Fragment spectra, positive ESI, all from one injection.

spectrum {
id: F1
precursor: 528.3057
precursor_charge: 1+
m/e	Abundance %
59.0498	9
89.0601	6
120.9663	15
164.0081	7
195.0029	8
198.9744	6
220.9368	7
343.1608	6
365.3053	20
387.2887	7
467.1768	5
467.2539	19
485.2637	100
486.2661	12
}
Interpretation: Tentatively the lipid LPE 20:2 (C25H48NO7P, [M+Na]+). Retention 31.4 min.
Peak assignments: 59.0498 C3H7O+ | 164.0081 C2H8NNaO4P+ | 195.0029 C3H9NaO6P+ | 365.3053 C23H41O3+ | 387.2887 C23H40NaO3+ | 467.2539 C23H41NaO6P+ (C2H7NO lost) | 485.2637 C23H43NaO7P+ (C2H5N lost)

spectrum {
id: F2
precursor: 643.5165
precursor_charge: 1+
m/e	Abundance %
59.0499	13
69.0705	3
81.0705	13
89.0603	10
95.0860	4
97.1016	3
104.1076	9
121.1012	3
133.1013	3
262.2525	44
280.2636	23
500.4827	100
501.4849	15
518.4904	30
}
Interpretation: [M+H]+ of C36H71N2O5P; a weak lead is CCCCCCCCCC=CCCC=CC(O)C(COP(=O)(O)CCN)NC(=O)CCCCCCCCCCCCCCC or something close to it. Class: Sphingolipids. Retention 31.4 min.
Chance of each structure for C36H71N2O5P [M+H]+: 0.37 CCCCCCCCCC=CCCC=CC(O)C(COP(=O)(O)CCN)NC(=O)CCCCCCCCCCCCCCC | 0.63 other
Peak assignments: 59.0499 C3H7O+ | 81.0705 C6H9+ | 95.0860 C7H11+ | 104.1076 C5H14NO+ | 280.2636 C18H34NO+ | 500.4827 C34H62NO+

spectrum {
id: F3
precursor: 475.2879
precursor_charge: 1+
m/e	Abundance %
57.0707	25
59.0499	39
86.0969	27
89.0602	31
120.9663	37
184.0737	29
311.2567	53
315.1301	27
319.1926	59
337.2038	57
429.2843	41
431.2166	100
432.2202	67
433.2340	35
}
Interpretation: Precursor loses CH2O2 to 429.2843. Fragments with one fitting formula: 89.0602 C4H9O2+, 86.0969 C5H12N+, 59.0499 C3H7O+, 57.0707 C4H9+. Retention 31.4 min.

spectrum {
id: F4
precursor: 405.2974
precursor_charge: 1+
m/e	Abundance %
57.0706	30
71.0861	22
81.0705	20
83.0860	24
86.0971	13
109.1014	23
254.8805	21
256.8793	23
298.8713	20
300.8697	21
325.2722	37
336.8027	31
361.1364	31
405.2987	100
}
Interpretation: Fragments with one fitting formula: 109.1014 C8H13+, 86.0971 C5H12N+, 83.0860 C6H11+, 81.0705 C6H9+, 71.0861 C5H11+, 57.0706 C4H9+. Retention 31.5 min.

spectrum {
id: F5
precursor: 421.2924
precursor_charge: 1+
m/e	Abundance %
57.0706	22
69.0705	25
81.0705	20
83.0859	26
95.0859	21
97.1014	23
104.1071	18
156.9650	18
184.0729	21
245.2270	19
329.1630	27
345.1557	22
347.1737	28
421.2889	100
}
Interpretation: Fragments with one fitting formula: 104.1071 C5H14NO+, 97.1014 C7H13+, 95.0859 C7H11+, 83.0859 C6H11+, 81.0705 C6H9+, 69.0705 C5H9+, 57.0706 C4H9+. Retention 31.5 min.

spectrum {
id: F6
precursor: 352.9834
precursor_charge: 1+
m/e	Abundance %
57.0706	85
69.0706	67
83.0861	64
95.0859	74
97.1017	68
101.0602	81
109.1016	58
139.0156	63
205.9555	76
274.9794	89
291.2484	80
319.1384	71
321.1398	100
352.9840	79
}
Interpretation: Fragments with one fitting formula: 109.1016 C8H13+, 101.0602 C5H9O2+, 97.1017 C7H13+, 95.0859 C7H11+, 83.0861 C6H11+, 69.0706 C5H9+, 57.0706 C4H9+. Retention 31.8 min.

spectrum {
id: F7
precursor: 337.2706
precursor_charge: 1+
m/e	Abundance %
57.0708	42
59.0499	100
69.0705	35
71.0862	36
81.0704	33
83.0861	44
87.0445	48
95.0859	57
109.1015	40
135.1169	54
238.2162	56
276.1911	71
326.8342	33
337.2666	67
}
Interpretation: Fragments with one fitting formula: 135.1169 C10H15+, 109.1015 C8H13+, 95.0859 C7H11+, 87.0445 C4H7O2+, 83.0861 C6H11+, 81.0704 C6H9+, 71.0862 C5H11+, 69.0705 C5H9+, 59.0499 C3H7O+. Retention 31.8 min.

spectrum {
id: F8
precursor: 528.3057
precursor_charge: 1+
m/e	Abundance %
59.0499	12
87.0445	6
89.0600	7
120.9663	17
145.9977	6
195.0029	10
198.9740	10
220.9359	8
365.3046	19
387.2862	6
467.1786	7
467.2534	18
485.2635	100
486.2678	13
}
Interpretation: Tentatively the lipid LPE 20:2 (C25H48NO7P, [M+Na]+). Retention 31.8 min.
Peak assignments: 59.0499 C3H7O+ | 87.0445 C4H7O2+ | 145.9977 C2H6NNaO3P+ | 195.0029 C3H9NaO6P+ | 467.2534 C23H41NaO6P+ (C2H7NO lost) | 485.2635 C23H43NaO7P+ (C2H5N lost)

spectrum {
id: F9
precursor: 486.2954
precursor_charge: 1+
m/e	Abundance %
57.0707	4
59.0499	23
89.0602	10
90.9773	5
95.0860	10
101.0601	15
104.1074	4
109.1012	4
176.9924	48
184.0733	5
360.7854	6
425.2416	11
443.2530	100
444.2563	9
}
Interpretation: Probably LPE O-18:2, C23H46NO6P, as [M+Na]+. Retention 32.0 min.
Peak assignments: 57.0707 C4H9+ | 59.0499 C3H7O+ | 95.0860 C7H11+ | 101.0601 C5H9O2+ | 104.1074 C5H14NO+ | 109.1012 C8H13+ | 176.9924 C3H7NaO5P+ | 443.2530 C21H41NaO6P+ (C2H5N lost)

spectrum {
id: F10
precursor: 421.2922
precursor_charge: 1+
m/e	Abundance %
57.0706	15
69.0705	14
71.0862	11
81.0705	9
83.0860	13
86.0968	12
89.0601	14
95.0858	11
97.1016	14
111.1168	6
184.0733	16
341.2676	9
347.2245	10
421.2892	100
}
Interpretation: Fragments with one fitting formula: 111.1168 C8H15+, 97.1016 C7H13+, 95.0858 C7H11+, 89.0601 C4H9O2+, 86.0968 C5H12N+, 83.0860 C6H11+, 81.0705 C6H9+, 71.0862 C5H11+, 69.0705 C5H9+, 57.0706 C4H9+. Retention 32.0 min.

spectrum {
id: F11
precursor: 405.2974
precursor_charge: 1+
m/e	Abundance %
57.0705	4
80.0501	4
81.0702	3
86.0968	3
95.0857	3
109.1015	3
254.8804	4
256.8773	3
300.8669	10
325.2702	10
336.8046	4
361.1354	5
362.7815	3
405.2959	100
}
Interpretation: Fragments with one fitting formula: 109.1015 C8H13+, 95.0857 C7H11+, 86.0968 C5H12N+, 81.0702 C6H9+, 80.0501 C5H6N+, 57.0705 C4H9+. Retention 32.0 min.

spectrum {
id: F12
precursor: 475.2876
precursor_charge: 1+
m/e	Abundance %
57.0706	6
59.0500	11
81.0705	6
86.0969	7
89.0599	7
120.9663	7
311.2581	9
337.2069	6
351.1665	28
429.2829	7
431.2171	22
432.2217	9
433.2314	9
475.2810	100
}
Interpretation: Precursor loses CH2O2 to 429.2829. Fragments with one fitting formula: 89.0599 C4H9O2+, 86.0969 C5H12N+, 81.0705 C6H9+, 57.0706 C4H9+. Retention 32.1 min.

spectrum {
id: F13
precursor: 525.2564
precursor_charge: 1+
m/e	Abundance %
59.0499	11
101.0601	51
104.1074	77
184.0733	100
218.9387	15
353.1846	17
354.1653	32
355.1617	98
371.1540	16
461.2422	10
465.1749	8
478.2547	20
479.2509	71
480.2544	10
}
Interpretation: Fragments with one fitting formula: 104.1074 C5H14NO+, 101.0601 C5H9O2+, 59.0499 C3H7O+. Candidate ion formulas, none certain: C24H37N4O9+ (88% of fragment height). Retention 32.1 min.

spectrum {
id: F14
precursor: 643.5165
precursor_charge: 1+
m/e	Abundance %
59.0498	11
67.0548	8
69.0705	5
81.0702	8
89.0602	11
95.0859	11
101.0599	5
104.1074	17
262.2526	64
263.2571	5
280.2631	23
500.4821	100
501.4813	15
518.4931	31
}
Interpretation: [M+H]+ of C36H71N2O5P; a weak lead is CCCCCCCCCC=CCCC=CC(O)C(COP(=O)(O)CCN)NC(=O)CCCCCCCCCCCCCCC or something close to it. Class: Sphingolipids. Retention 32.1 min.
Chance of each structure for C36H71N2O5P [M+H]+: 0.37 CCCCCCCCCC=CCCC=CC(O)C(COP(=O)(O)CCN)NC(=O)CCCCCCCCCCCCCCC | 0.63 other
Peak assignments: 59.0498 C3H7O+ | 67.0548 C5H7+ | 69.0705 C5H9+ | 81.0702 C6H9+ | 95.0859 C7H11+ | 101.0599 C5H9O2+ | 104.1074 C5H14NO+ | 262.2526 C18H32N+ | 280.2631 C18H34NO+ | 500.4821 C34H62NO+ | 518.4931 C34H64NO2+

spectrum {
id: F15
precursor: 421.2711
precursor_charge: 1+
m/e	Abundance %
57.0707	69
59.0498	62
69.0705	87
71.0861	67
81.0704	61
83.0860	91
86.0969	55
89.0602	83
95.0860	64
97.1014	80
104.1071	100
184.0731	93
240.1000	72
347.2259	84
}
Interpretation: Fragments with one fitting formula: 104.1071 C5H14NO+, 97.1014 C7H13+, 95.0860 C7H11+, 89.0602 C4H9O2+, 86.0969 C5H12N+, 83.0860 C6H11+, 81.0704 C6H9+, 71.0861 C5H11+, 69.0705 C5H9+, 59.0498 C3H7O+, 57.0707 C4H9+. Candidate ion formulas, none certain: C23H37N2O5+ (87% of fragment height). Retention 32.1 min.

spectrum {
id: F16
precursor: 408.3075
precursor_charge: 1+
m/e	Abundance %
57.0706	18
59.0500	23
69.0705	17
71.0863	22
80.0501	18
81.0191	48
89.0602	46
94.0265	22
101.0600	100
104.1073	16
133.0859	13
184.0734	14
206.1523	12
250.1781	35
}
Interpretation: Fragments with one fitting formula: 104.1073 C5H14NO+, 101.0600 C5H9O2+, 89.0602 C4H9O2+, 80.0501 C5H6N+, 71.0863 C5H11+, 69.0705 C5H9+, 57.0706 C4H9+. Retention 32.1 min.

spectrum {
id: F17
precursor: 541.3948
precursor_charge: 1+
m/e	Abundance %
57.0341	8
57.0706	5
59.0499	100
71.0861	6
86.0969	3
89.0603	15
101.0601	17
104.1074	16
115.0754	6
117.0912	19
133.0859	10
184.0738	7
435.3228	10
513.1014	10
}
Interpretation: Tentatively PPG (9), CC(O)COC(C)COC(C)COC(C)COC(C)COC(C)COC(C)COC(C)COC(C)CO (C27H56O10, [M+H]+). Class: Organooxygen compounds. Retention 32.2 min.
Chance of each structure for C27H56O10 [M+H]+: 0.61 PPG (9), CC(O)COC(C)COC(C)COC(C)COC(C)COC(C)COC(C)COC(C)COC(C)CO | 0.39 other
Peak assignments: 57.0341 C3H5O+ | 57.0706 C4H9+ | 59.0499 C3H7O+ | 71.0861 C5H11+ | 89.0603 C4H9O2+ | 101.0601 C5H9O2+ | 115.0754 C6H11O2+ | 117.0912 C6H13O2+ | 133.0859 C6H13O3+

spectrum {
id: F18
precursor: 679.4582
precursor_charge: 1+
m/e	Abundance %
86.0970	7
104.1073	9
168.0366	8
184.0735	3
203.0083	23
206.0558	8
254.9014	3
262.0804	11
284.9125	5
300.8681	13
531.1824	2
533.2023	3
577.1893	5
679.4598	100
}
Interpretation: Fragments with one fitting formula: 104.1073 C5H14NO+, 86.0970 C5H12N+. Retention 32.2 min.

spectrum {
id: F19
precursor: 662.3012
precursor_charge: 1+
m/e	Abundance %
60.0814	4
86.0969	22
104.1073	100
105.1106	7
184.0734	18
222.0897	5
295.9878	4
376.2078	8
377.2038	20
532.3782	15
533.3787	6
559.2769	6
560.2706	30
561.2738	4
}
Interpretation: Fragments with one fitting formula: 104.1073 C5H14NO+, 86.0969 C5H12N+. Retention 32.2 min.

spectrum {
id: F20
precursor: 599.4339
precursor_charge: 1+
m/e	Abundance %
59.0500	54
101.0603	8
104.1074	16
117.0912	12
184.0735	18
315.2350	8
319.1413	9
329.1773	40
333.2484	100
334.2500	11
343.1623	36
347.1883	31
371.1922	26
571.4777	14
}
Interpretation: Ion formula probably C30H63O11+. A better scan would help confirm this. Retention 32.3 min.

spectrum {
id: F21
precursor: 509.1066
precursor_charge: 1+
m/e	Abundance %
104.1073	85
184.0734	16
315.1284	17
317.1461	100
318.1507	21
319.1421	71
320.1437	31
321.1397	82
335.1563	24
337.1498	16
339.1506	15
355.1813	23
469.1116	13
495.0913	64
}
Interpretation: Fragments with one fitting formula: 104.1073 C5H14NO+. Retention 32.3 min.

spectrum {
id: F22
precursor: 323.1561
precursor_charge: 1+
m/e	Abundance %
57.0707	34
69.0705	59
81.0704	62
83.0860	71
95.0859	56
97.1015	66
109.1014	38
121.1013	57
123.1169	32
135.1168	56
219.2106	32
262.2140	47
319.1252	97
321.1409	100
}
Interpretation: Fragments with one fitting formula: 135.1168 C10H15+, 123.1169 C9H15+, 121.1013 C9H13+, 109.1014 C8H13+, 97.1015 C7H13+, 95.0859 C7H11+, 83.0860 C6H11+, 81.0704 C6H9+, 69.0705 C5H9+, 57.0707 C4H9+. Retention 32.3 min.

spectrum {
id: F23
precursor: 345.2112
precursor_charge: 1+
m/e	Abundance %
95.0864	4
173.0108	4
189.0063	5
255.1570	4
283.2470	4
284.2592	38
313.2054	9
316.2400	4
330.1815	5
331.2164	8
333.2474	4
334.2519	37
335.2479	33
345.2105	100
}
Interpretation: Fragments with one fitting formula: 95.0864 C7H11+. Retention 32.4 min.

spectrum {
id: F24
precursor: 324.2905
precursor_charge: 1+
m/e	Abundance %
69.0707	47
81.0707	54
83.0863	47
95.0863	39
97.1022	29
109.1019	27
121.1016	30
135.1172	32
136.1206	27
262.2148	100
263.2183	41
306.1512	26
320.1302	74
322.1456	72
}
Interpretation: Likely formula C20H34O2 ([M+NH4]+, ion C20H38NO2+). Retention 32.4 min.

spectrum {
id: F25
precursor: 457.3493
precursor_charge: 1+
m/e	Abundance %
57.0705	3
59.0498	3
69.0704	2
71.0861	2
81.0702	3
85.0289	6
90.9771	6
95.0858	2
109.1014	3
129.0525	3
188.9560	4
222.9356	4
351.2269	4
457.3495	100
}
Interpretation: Fragments with one fitting formula: 109.1014 C8H13+, 95.0858 C7H11+, 85.0289 C4H5O2+, 81.0702 C6H9+, 71.0861 C5H11+, 69.0704 C5H9+, 59.0498 C3H7O+, 57.0705 C4H9+. Retention 32.5 min.

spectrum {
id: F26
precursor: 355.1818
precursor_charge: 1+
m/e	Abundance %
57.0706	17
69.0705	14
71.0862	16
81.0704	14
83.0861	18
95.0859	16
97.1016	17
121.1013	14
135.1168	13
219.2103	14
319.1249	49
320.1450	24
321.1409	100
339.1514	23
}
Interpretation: Precursor loses H2O + NH3 to 320.1450. Fragments with one fitting formula: 135.1168 C10H15+, 121.1013 C9H13+, 97.1016 C7H13+, 95.0859 C7H11+, 83.0861 C6H11+, 81.0704 C6H9+, 71.0862 C5H11+, 69.0705 C5H9+, 57.0706 C4H9+. Retention 32.6 min.

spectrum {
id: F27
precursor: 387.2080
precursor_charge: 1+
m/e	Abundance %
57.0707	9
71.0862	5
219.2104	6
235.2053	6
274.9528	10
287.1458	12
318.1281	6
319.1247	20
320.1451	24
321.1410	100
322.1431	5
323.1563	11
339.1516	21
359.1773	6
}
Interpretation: Fragments with one fitting formula: 71.0862 C5H11+, 57.0707 C4H9+. Candidate ion formulas, none certain: C22H28FN2O3+ (81% of fragment height). Retention 32.6 min.

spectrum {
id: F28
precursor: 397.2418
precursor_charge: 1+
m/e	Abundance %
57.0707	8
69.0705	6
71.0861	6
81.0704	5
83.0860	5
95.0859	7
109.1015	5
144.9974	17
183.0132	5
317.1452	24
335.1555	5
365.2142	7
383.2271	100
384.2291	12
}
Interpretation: Fragments with one fitting formula: 109.1015 C8H13+, 95.0859 C7H11+, 71.0861 C5H11+, 69.0705 C5H9+, 57.0707 C4H9+. Retention 32.6 min.

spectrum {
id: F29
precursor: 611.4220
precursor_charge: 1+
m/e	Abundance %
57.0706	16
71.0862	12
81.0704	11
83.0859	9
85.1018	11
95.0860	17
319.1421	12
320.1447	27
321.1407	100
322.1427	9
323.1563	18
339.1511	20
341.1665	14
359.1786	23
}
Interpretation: Fragments with one fitting formula: 95.0860 C7H11+, 85.1018 C6H13+, 83.0859 C6H11+, 81.0704 C6H9+, 71.0862 C5H11+, 57.0706 C4H9+. Retention 32.7 min.

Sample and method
Species: Bathymodiolus azoricus
Mass spectrometer: Q Exactive
Preparation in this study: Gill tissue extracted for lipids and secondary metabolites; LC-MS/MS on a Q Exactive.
Material: gill tissue
Dataset: Bathymodiolus comp
